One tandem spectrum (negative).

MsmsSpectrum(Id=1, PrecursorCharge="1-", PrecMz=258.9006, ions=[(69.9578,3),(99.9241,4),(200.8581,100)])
Likely inorganic or metal-containing ion. This scan alone may not settle the call. Elutes at 522 s. Energy setting: 21.5.

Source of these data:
Organism: Solanum lycopersicum
Instrument: Thermo Q Exactive Plus Orbitrap
Run details: method: C30 reversed phase, negative mode; extract: isopropanol/chloroform/methanol lipid extraction; material: roots; treatment: control (no waterlogging); strain: Moneymaker; chromatography: Reversed phase; Thermo Accucore C30 (150 x 2.1mm,2.6um)
Project: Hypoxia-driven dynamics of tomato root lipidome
